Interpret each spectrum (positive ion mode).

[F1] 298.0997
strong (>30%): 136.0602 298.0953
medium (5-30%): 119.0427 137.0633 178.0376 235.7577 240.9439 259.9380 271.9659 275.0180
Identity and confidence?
Tentatively 5'-methylthioadenosine, CSCC1OC(n2cnc3c(N)ncnc32)C(O)C1O (C11H15N5O3S, [M+H]+). A better scan would help confirm this. It comes off at 70 s.
Assigned peaks: 178.0376 = C8H6N2O3+•; 298.0953 = precursor
Ranked candidates for C11H15N5O3S [M+H]+: 5'-methylthioadenosine, CSCC1OC(n2cnc3c(N)ncnc32)C(O)C1O: 53%; CSC1C(O)C(CO)OC1n1cnc2c(N)ncnc21: 13%; CC1(n2cnc3c(N)ncnc32)OC(CO)C(O)C1S: 5%; other: 29%

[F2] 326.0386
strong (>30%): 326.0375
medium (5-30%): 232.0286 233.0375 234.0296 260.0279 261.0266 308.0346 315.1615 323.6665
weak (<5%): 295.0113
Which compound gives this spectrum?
Ion formula probably C11H12N5O3S2+. A better scan would help confirm this. It comes off at 95 s.

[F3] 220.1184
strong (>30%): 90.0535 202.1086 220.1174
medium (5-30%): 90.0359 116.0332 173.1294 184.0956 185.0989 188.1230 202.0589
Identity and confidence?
Tentatively pantothenic acid, CC(C)(CO)C(O)C(=O)NCCC(=O)O (C9H17NO5, [M+H]+). It comes off at 38 s.

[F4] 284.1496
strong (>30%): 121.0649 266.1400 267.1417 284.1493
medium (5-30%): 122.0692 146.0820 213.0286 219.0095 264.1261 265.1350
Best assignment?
Ion formula probably C14H22NO5+. It comes off at 36 s.
Assigned peaks: 121.0649 = C8H9O+; 146.0820 = C6H12NO3+; 266.1400 = C14H20NO4+ (loss of H2O); 284.1493 = precursor

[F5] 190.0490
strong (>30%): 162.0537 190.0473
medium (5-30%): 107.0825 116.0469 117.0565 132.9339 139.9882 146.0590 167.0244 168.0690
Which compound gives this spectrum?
Losses from the precursor: CO to 162.0537, CO2 to 146.0590. It comes off at 86 s.

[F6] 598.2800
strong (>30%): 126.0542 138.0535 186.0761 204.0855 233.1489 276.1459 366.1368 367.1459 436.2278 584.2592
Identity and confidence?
C24H44N3O14+; most likely C24H43N3O14 as [M+H]+. No structure assigned. Likely class: Organooxygen compounds. It comes off at 40 s.
Assigned peaks: 126.0542 = C6H8NO2+; 186.0761 = C8H12NO4+; 233.1489 = C10H21N2O4+; 276.1459 = C12H22NO6+; 366.1368 = C9H24N3O12+; 436.2278 = C18H34N3O9+
Ranked candidates for C24H43N3O14 [M+H]+: CCC(C)C(NC(=O)C(N)C(C)OC1OC(CO)C(O)C(OC2OC(CO)C(O)C(O)C2O)C1NC(C)=O)C(=O)O (in silico): 11%; CC(=O)NC1C(OC(C)C(N)C(=O)NC(CC(C)C)C(=O)O)OC(CO)C(O)C1OC1OC(CO)C(O)C(O)C1O (in silico): 4%; other: 85%

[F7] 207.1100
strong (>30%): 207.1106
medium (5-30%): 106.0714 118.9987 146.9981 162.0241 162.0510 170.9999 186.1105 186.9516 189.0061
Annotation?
Ion formula probably C9H16N2NaO2+. Another ion of the same compound would help confirm this. It comes off at 48 s.

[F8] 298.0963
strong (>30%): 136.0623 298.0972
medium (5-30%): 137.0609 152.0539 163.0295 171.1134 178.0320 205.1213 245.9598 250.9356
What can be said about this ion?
[M+H]+ of C11H15N5O3S; a weak lead is 5'-methylthioadenosine, CSCC1OC(n2cnc3c(N)ncnc32)C(O)C1O or something close to it. It comes off at 67 s.
Assigned peaks: 136.0623 = C5H6N5+; 137.0609 = C8H9O2+; 152.0539 = C8H10NS+; 171.1134 = C8H15N2O2+; 178.0320 = C9H8NOS+; 298.0972 = precursor
Ranked candidates for C11H15N5O3S [M+H]+: 5'-methylthioadenosine, CSCC1OC(n2cnc3c(N)ncnc32)C(O)C1O: 26%; other: 74%

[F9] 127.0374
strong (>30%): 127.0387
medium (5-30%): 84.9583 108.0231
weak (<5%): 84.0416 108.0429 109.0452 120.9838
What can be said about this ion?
Reads as inorganic or metal-containing ion. A better scan would help confirm this. It comes off at 40 s.

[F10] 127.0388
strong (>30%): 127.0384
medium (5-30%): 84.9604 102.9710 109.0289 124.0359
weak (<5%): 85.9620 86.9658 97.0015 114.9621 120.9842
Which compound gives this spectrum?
Ion formula probably C6H7O3+. A better scan would help confirm this. It comes off at 37 s.

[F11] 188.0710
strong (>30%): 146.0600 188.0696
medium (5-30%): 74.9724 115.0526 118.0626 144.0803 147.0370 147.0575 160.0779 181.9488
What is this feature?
The ion is C11H10NO2+. It comes off at 59 s.

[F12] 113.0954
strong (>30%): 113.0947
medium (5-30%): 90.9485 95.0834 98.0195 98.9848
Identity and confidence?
C7H13O+; most likely C7H12O as [M+H]+. No structure assigned. It comes off at 83 s.

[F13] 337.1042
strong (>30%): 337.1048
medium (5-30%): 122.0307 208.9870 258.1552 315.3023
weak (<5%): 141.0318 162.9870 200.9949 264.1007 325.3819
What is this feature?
Ion formula probably C18H18NaO5+. Another ion of the same compound would help confirm this. It comes off at 37 s.

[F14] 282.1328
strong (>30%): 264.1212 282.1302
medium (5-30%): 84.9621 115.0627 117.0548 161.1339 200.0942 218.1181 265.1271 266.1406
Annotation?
Losses from the precursor: H2O to 264.1212. Low-mass fragments fit 117.0548 C5H9O3+. It comes off at 42 s.

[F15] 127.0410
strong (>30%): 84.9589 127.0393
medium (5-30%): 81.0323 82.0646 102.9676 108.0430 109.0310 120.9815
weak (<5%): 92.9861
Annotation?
Reads as inorganic or metal-containing ion. A better scan would help confirm this. It comes off at 88 s.

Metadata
Species: Homo sapiens
Acquired on: impact
Study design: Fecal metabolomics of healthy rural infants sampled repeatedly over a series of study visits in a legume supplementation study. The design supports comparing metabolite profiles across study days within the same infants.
Time: day 0
Method: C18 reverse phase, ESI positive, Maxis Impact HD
Extract: ethanol-water (9:1)
Clinical group: healthy
Material: feces
Study: Malawi Legume Study
